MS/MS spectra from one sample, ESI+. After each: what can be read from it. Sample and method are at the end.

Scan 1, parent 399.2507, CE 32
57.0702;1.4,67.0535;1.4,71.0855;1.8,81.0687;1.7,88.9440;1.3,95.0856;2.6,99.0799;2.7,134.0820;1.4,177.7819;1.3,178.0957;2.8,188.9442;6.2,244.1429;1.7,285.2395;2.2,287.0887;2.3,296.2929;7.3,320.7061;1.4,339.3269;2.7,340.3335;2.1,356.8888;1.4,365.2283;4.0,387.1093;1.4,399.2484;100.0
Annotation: By mass alone: 95.0856 C7H11+, 71.0855 C5H11+, 57.0702 C4H9+. No formula scored well. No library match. Observed at 15.5 min.

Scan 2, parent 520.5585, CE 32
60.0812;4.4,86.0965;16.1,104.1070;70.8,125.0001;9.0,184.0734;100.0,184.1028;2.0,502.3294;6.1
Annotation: By mass alone: 104.1070 C5H14NO+, 86.0965 C5H12N+. No formula scored well. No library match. The spectrum may be mixed. Observed at 15.5 min.

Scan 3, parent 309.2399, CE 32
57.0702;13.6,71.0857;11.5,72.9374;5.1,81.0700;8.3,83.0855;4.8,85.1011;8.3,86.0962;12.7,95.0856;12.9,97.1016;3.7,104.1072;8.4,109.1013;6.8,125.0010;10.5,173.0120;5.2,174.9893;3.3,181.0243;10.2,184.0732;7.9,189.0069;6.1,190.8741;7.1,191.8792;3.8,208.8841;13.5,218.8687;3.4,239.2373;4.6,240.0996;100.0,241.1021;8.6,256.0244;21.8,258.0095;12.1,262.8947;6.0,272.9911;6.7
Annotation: By mass alone: 109.1013 C8H13+, 104.1072 C5H14NO+, 95.0856 C7H11+, 86.0962 C5H12N+, 85.1011 C6H13+, 81.0700 C6H9+, 71.0857 C5H11+, 57.0702 C4H9+. No formula scored well. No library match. Observed at 15.5 min.

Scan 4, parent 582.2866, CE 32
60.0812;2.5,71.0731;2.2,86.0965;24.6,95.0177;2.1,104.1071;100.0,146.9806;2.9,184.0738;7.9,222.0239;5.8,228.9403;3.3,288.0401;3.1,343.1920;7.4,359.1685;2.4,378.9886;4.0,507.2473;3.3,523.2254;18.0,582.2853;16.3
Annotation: By mass alone: 104.1071 C5H14NO+, 86.0965 C5H12N+. No formula scored well. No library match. Observed at 15.5 min.

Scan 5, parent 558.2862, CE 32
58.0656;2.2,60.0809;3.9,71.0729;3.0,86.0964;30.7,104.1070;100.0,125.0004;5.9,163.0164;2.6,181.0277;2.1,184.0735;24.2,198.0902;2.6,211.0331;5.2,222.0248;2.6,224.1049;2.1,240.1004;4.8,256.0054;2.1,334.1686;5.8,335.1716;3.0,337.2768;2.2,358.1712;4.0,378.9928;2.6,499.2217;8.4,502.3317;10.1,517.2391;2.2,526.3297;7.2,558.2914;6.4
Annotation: By mass alone: 104.1070 C5H14NO+, 86.0964 C5H12N+. No formula scored well. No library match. Observed at 15.5 min.

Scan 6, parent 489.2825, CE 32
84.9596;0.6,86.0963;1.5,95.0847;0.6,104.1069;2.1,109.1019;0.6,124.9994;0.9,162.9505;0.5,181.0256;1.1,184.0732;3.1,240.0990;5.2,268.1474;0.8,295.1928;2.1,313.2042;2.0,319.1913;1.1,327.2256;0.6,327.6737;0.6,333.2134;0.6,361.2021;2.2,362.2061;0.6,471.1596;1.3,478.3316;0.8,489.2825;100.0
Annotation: By mass alone: 104.1069 C5H14NO+, 86.0963 C5H12N+. No formula scored well. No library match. Observed at 15.5 min.

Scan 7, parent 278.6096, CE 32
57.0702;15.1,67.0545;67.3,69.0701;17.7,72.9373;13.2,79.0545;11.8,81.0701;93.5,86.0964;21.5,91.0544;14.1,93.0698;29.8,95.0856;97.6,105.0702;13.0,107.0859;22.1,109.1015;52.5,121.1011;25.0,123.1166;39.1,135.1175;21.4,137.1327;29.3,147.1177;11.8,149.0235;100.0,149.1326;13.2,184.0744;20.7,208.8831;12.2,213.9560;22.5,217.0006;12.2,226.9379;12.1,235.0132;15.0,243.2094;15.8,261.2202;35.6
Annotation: By mass alone: 69.0701 C5H9+, 67.0545 C5H7+, 57.0702 C4H9+. No formula scored well. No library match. The spectrum may be mixed. Observed at 15.5 min.

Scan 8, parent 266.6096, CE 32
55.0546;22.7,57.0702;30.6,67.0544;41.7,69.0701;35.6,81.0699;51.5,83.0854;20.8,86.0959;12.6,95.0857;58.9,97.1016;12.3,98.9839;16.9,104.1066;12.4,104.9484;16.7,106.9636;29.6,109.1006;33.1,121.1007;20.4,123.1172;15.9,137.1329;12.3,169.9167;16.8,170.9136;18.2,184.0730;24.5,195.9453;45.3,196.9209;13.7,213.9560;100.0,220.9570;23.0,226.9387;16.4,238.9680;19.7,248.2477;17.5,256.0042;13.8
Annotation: By mass alone: 57.0702 C4H9+, 55.0546 C4H7+. No formula scored well. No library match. Observed at 15.5 min.

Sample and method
Organism: Homo sapiens
Mass spectrometer: Thermo Q Exactive HF-X Orbitrap
Preparation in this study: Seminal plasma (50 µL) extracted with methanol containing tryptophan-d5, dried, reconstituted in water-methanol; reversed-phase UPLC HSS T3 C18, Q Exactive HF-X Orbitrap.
Material: NIST SRM 1950 blood plasma
Run type: standard
Sample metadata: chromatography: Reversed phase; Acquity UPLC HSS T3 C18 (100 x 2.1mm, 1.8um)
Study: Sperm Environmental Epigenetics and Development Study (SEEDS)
